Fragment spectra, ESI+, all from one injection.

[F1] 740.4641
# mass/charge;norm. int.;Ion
87.0447;0.19;C4H7O2+
89.0603;1.00;C4H9O2+ from *CCOCCO
117.0913;0.03;
131.0705;0.04;
133.0862;0.62;C6H13O3+ from *CCOCCOCCO
175.0967;0.03;
177.1120;0.12;C8H17O4+ from *CCOCCOCCOCCO
221.1401;0.03;
What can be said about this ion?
[M+NH4]+ of C32H66O17, probably HO-PEG16-OH, OCCOCCOCCOCCOCCOCCOCCOCCOCCOCCOCCOCCOCCOCCOCCOCCO. Likely class: Organooxygen compounds. Confidence 0.84. Elutes at 5.2 min.
Possible structures for C32H66O17 [M+NH4]+ (probability): HO-PEG16-OH, OCCOCCOCCOCCOCCOCCOCCOCCOCCOCCOCCOCCOCCOCCOCCOCCO 0.84; something else 0.16

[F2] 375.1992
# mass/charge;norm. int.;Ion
93.0705;0.02;C7H9+
99.0448;0.02;C5H7O2+
123.0809;0.02;C8H11O+
157.1017;0.02;C12H13+
185.1157;0.03;C8H18NaO3+ (C8H14O5 lost)
229.1412;0.45;C10H22NaO4+ (C6H10O4 lost)
303.1777;0.09;C13H28NaO6+ (C3H4O2 lost)
329.1421;0.02;
357.1357;0.04;
375.1996;1.00;C16H32NaO8+ (precursor)
Identity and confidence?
Likely formula C16H32O8 ([M+Na]+, ion C16H32NaO8+). Confidence 0.85. Elutes at 5.2 min.

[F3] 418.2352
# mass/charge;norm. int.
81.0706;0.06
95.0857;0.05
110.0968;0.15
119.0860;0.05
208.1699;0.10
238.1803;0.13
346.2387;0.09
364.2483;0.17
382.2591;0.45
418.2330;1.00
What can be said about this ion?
Mass differences fit HCl to 382.2591. Small ions: 119.0860 C9H11+, 110.0968 C7H12N+, 95.0857 C7H11+, 81.0706 C6H9+. Elutes at 5.2 min.

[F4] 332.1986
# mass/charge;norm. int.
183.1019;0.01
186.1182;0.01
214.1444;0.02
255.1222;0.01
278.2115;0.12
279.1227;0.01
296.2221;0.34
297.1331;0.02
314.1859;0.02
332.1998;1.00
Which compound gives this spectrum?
Ranked ion formulas (unconfirmed): C17H31ClNO3+ 0.12. Mass differences fit HCl to 296.2221. Elutes at 5.3 min.

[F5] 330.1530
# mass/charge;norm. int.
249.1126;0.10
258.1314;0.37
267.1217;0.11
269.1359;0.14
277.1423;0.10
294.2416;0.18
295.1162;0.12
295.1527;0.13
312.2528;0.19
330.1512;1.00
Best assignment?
Mass differences fit H2O + NH3 to 295.1162. Elutes at 5.3 min.

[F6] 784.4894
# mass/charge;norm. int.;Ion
87.0448;0.23;C4H7O2+
89.0603;1.00;C4H9O2+ from *CCOCCO
111.0449;0.03;
117.0916;0.04;C6H13O2+
131.0707;0.07;C6H11O3+
133.0862;0.58;C6H13O3+ from *CCOCCOCCO
177.1130;0.13;C8H17O4+ from *CCOCCOCCOCCO
466.9818;0.03;
484.5563;0.03;
547.0927;0.03;
What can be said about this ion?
[M+NH4]+ of C34H70O18, probably HO-PEG17-OH, OCCOCCOCCOCCOCCOCCOCCOCCOCCOCCOCCOCCOCCOCCOCCOCCOCCO. Likely class: Organooxygen compounds. Confidence 0.87. Elutes at 5.3 min.
Possible structures for C34H70O18 [M+NH4]+ (probability): HO-PEG17-OH, OCCOCCOCCOCCOCCOCCOCCOCCOCCOCCOCCOCCOCCOCCOCCOCCOCCO 0.87; something else 0.13

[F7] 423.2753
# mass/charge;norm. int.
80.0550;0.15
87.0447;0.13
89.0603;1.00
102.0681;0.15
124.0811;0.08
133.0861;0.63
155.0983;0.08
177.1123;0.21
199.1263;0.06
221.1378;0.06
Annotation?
Ranked ion formulas (unconfirmed): C24H39O6+ 0.15. Small ions: 133.0861 C6H13O3+, 89.0603 C4H9O2+, 87.0447 C4H7O2+. Possible markers: 133.0861 (polyethylene glycol unit), 89.0603 (polyethylene glycol unit). Elutes at 5.3 min.

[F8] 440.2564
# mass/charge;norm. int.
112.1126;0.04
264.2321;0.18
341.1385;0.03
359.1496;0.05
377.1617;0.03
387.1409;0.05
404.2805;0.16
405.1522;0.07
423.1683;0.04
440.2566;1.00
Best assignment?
Mass differences fit HCl to 404.2805. Small ions: 112.1126 C7H14N+. Elutes at 5.4 min.

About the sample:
Source given for the study: environmental samples
Acquired on: Q Exactive
Preparation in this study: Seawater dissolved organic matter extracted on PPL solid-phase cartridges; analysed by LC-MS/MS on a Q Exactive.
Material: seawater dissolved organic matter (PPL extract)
Extract: PPL solid phase extraction
Setting: coastal survey (SMART)
Study: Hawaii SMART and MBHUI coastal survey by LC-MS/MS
Keywords: DOM, Hawaii, Non-targeted LC-MS/MS
Repository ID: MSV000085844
